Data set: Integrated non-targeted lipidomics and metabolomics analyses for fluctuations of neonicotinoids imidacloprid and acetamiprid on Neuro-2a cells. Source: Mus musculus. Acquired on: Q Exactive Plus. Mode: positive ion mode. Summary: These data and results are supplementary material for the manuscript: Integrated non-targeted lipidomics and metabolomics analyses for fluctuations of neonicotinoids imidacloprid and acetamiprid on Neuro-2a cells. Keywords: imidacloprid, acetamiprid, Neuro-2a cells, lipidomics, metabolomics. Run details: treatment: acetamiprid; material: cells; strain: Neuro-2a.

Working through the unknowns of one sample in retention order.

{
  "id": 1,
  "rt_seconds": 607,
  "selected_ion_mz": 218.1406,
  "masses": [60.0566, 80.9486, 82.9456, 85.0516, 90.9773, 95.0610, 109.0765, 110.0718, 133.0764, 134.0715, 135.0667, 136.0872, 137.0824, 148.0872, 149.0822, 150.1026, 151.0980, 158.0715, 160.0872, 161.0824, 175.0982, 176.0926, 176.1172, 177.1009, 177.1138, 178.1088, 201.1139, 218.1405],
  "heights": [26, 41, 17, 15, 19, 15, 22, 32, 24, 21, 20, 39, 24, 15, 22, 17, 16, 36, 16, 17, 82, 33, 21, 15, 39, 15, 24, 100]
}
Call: Neutral losses: NH3 to 201.1139. Tentative composition C11H16N5+.

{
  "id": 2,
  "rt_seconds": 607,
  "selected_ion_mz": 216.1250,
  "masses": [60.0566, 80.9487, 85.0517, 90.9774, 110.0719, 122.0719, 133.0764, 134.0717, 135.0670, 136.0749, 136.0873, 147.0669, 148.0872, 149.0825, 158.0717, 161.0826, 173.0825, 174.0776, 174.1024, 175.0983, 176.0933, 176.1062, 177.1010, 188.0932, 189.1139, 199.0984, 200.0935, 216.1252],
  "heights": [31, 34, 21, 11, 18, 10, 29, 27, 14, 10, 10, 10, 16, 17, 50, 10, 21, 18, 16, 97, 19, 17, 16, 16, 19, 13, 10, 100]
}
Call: Neutral losses: NH3 to 199.0984, HCN to 189.1139, C2H4 to 188.0932, C3H6 to 174.0776. Tentative composition C11H14N5+. This scan alone may not settle the call.

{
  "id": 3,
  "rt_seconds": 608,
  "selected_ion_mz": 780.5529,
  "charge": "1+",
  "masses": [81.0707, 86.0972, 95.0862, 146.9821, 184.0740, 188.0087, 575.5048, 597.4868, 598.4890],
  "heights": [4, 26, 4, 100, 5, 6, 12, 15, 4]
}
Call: Fragments: 188.0087 C4H8NNaO4P+, 146.9821 C2H5NaO4P+, 95.0862 C7H11+, 86.0972 C5H12N+. C42H80NNaO8P+; most likely C42H80NO8P as [M+Na]+. No structure assigned.

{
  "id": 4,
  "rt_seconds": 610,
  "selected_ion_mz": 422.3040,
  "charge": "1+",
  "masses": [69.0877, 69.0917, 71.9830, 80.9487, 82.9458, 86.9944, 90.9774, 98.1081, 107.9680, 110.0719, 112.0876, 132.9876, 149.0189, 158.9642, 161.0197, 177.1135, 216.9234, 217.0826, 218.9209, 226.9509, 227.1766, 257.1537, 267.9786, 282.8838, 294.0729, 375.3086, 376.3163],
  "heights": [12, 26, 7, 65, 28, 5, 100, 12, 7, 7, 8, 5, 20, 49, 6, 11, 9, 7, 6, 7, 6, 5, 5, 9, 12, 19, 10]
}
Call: By mass alone: 112.0876 C5H10N3+, 110.0719 C5H8N3+. No formula scored well. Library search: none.

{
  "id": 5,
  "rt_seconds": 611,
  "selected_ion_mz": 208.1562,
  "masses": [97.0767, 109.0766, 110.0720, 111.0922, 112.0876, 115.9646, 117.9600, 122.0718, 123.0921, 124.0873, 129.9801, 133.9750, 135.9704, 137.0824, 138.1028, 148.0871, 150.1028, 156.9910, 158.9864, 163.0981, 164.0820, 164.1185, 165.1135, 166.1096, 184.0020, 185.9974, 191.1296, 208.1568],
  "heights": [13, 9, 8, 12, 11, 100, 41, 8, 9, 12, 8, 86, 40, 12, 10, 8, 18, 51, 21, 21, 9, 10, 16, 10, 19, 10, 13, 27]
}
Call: Neutral losses: NH3 to 191.1296, C2H7N to 163.0981. Tentative composition C10H18N5+. The call may need more than this one scan. Much of the strong signal is not assigned to this ion.

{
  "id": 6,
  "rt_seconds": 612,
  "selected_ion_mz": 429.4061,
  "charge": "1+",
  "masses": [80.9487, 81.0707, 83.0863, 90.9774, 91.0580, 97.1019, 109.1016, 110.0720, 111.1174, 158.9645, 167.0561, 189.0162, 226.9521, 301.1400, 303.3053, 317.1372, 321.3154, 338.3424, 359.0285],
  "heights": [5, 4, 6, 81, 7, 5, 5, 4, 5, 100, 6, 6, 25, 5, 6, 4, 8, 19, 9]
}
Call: Neutral losses: C3H9NO2 to 338.3424. By mass alone: 111.1174 C8H15+, 83.0863 C6H11+. No formula scored well. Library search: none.

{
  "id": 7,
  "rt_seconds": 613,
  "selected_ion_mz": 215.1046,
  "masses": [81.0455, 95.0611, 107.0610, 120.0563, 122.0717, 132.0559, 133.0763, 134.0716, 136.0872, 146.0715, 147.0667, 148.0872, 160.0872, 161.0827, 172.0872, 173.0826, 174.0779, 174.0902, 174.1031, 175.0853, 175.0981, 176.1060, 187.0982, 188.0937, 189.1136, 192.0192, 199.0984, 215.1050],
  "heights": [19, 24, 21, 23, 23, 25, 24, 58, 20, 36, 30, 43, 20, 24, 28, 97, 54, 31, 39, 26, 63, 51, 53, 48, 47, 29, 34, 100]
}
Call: Neutral losses: HCN to 188.0937. Tentative composition C10H11N6+. The call may need more than this one scan.

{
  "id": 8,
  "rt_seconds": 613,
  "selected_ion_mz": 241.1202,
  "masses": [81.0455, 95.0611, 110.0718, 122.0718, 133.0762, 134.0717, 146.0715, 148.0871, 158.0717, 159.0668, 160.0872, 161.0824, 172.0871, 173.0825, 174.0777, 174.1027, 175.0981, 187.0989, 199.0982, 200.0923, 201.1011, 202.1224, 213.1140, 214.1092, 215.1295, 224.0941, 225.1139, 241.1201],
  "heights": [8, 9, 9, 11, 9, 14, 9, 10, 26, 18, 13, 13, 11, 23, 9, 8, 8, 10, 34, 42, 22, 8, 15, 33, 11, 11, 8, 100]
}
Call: Neutral losses: NH3 to 224.0941, HCN to 214.1092. By mass alone: 172.0871 C10H10N3+, 160.0872 C9H10N3+, 158.0717 C9H8N3+, 134.0717 C7H8N3+, 122.0718 C6H8N3+. No formula scored well. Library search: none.

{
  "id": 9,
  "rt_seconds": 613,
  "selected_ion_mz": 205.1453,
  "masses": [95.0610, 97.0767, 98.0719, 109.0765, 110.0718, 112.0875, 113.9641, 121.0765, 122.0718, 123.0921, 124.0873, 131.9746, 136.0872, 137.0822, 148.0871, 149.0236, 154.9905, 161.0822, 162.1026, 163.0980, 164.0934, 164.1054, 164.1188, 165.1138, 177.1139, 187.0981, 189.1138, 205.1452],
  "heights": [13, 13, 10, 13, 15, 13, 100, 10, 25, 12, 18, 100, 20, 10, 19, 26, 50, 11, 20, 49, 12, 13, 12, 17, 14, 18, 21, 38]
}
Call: Neutral losses: C2H4 to 177.1139, C3H6 to 163.0980, C5H8 to 137.0822. By mass alone: 148.0871 C8H10N3+, 136.0872 C7H10N3+, 124.0873 C6H10N3+, 122.0718 C6H8N3+, 110.0718 C5H8N3+. No formula scored well. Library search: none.

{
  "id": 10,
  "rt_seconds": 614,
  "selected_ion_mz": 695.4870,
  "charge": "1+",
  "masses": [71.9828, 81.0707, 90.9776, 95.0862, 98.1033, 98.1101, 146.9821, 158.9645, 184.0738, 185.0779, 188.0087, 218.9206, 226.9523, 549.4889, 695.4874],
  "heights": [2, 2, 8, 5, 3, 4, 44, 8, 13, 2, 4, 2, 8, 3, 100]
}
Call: The ion is C41H68NaO7+. Another ion of the same compound would help confirm this.

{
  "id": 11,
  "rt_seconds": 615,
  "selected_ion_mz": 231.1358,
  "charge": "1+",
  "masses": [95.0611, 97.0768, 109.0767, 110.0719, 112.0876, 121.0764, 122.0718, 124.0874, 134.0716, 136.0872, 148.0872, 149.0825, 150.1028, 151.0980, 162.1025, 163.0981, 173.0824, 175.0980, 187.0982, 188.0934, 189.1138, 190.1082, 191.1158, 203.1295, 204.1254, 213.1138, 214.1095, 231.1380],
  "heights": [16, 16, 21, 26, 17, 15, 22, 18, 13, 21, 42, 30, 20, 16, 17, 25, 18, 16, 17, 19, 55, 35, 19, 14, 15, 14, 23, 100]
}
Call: Neutral losses: NH3 to 214.1095, HCN to 204.1254. By mass alone: 148.0872 C8H10N3+, 136.0872 C7H10N3+, 122.0718 C6H8N3+, 110.0719 C5H8N3+, 109.0767 C6H9N2+. No formula scored well. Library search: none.

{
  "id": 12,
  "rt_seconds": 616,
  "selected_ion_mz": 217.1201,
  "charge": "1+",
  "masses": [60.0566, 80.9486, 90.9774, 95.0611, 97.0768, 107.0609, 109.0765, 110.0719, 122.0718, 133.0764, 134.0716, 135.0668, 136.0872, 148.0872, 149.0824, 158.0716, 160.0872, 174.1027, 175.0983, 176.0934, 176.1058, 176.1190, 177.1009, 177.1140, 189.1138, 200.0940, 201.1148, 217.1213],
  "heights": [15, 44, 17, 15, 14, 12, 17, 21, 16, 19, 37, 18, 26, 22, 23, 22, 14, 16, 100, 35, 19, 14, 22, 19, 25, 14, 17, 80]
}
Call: Neutral losses: NH3 to 200.0940. Tentative composition C10H13N6+. The call may need more than this one scan.

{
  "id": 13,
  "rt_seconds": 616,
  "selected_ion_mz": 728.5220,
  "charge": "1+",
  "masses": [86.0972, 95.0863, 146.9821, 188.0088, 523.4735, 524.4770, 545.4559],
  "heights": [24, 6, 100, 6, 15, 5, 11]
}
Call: C38H76NNaO8P+; most likely C38H76NO8P as [M+Na]+. No structure assigned.

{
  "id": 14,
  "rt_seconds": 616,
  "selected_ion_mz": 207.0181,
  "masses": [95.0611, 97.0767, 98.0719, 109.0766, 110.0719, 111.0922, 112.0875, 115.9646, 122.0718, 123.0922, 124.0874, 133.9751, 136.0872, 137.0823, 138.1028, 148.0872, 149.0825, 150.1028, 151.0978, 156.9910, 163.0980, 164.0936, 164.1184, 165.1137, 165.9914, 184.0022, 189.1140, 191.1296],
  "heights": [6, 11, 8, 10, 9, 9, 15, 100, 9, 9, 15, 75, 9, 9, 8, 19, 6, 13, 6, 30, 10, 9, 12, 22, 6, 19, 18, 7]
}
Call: By mass alone: 95.0611 C5H7N2+. No formula scored well. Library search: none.

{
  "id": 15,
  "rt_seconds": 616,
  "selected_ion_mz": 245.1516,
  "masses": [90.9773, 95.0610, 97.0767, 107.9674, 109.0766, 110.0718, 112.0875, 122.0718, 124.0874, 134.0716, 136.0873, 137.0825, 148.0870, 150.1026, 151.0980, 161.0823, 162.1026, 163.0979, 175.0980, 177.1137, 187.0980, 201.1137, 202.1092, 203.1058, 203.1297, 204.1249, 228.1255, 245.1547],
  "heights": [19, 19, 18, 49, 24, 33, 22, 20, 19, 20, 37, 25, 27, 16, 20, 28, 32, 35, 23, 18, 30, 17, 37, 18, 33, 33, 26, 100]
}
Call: Neutral losses: NH3 to 228.1255, C3H6 to 203.1058. By mass alone: 148.0870 C8H10N3+, 136.0873 C7H10N3+, 112.0875 C5H10N3+, 110.0718 C5H8N3+, 109.0766 C6H9N2+. No formula scored well. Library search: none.

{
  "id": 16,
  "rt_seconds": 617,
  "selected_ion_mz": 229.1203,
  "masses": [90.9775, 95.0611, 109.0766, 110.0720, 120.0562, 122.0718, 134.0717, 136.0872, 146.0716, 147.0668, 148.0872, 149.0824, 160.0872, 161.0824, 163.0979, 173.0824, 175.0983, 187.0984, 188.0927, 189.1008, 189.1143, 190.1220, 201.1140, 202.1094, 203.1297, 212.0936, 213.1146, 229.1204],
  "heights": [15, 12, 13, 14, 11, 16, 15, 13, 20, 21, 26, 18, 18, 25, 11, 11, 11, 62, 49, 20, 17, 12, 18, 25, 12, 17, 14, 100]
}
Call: Neutral losses: NH3 to 212.0936, HCN to 202.1094. Tentative composition C11H13N6+. The call may need more than this one scan.

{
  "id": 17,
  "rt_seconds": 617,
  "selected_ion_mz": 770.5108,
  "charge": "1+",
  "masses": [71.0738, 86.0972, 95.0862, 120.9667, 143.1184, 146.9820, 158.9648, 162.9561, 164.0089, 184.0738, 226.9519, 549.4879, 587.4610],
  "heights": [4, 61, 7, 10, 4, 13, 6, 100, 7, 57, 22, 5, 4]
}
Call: By mass alone: 95.0862 C7H11+, 86.0972 C5H12N+. No formula scored well. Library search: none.

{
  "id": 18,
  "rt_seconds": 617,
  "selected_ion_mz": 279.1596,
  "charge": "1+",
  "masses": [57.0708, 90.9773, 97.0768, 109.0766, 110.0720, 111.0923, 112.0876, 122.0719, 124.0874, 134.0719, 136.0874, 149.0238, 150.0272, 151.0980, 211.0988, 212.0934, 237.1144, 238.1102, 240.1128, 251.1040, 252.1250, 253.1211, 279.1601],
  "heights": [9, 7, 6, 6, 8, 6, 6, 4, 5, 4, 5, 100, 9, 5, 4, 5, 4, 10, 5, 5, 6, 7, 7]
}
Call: Main product ions: 151.0980 C6H15O4+, 149.0238 C8H5O3+, 57.0708 C4H9+. C16H23O4+; most likely C16H22O4 as [M+H]+. No structure assigned. Class: Benzene and substituted derivatives.
Ranked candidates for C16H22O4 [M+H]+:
- Dibutyl phthalate, CCCCOC(=O)c1ccccc1C(=O)OCCCC 0.26
- Diisobutyl phthalate, CC(C)COC(=O)c1ccccc1C(=O)OCC(C)C 0.05
- not listed 0.69

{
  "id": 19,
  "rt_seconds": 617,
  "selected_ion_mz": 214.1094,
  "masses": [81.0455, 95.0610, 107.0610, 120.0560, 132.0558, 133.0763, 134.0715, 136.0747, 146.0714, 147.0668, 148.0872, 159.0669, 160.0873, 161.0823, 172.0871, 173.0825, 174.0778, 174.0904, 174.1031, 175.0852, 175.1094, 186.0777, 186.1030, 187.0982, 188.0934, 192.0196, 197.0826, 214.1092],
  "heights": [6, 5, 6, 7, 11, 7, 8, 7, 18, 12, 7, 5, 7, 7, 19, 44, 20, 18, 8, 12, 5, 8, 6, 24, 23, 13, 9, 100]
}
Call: Neutral losses: NH3 to 197.0826, HCN to 187.0982, C2H4 to 186.0777. Tentative composition C11H12N5+. The call may need more than this one scan.
